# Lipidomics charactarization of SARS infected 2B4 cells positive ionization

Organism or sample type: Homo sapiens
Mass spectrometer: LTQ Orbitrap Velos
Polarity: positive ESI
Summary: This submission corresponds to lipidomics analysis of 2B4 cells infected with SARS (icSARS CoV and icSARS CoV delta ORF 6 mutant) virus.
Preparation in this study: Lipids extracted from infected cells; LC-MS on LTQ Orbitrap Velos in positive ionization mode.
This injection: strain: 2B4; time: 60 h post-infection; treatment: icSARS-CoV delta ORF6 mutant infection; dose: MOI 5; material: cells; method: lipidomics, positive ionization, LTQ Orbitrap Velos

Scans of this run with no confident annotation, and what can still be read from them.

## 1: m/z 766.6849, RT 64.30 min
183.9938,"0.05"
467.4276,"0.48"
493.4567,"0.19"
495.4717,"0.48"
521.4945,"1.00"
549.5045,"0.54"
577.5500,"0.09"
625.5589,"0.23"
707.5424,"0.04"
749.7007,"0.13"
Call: Best ion formula, uncertain: C47H92NO6+.

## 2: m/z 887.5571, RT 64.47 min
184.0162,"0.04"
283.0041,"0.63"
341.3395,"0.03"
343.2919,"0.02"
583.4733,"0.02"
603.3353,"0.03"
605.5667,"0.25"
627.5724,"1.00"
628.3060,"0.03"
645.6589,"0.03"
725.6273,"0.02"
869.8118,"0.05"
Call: Composition C45H85NaO13P+; not identified further. A better scan would help confirm this.

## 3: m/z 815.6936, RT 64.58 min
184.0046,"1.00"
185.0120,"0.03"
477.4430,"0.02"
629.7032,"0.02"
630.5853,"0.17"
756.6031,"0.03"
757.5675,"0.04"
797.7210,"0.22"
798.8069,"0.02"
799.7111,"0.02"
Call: Best ion formula, uncertain: C47H96N2O6P+. A better scan would help confirm this.

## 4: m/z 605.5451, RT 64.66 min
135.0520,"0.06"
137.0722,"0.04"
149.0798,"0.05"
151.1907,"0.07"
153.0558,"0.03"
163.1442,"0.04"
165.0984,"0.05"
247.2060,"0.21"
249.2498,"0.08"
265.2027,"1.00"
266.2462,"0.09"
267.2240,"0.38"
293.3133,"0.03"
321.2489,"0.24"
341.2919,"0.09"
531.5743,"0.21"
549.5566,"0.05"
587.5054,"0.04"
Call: Composition C39H73O4+; not identified further. A better scan would help confirm this.

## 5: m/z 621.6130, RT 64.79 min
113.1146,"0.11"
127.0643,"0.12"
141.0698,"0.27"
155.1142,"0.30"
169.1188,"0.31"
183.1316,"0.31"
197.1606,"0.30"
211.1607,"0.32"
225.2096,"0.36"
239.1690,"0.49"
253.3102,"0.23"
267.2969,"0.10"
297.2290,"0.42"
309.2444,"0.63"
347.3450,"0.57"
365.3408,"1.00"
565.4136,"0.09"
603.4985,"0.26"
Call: Best ion formula, uncertain: C41H81O3+. A better scan would help confirm this. Much of the strong signal is not assigned to this ion.

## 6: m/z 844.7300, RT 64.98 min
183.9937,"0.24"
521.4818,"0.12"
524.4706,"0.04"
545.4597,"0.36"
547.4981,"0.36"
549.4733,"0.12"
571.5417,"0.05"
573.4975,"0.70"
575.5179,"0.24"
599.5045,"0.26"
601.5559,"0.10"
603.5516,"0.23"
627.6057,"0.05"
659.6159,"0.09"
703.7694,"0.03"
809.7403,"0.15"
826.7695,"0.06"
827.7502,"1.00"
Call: Best ion formula, uncertain: C53H98NO6+.

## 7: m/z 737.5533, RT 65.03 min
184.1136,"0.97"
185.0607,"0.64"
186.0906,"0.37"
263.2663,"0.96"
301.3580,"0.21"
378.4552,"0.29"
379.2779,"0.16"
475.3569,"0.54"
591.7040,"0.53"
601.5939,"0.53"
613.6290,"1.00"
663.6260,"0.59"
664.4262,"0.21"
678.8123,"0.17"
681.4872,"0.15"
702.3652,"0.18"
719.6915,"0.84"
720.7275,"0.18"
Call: Best ion formula, uncertain: C42H78N2O6P+. A better scan would help confirm this.

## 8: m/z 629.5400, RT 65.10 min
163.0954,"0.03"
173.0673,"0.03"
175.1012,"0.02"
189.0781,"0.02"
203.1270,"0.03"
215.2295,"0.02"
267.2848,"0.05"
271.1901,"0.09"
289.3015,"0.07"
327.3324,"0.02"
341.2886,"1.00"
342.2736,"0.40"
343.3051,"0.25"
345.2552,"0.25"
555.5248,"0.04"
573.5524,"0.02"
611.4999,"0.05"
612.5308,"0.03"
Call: Tentative formulas, best first: C36H73N2O6+ (score 0.49, explains 65%). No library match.
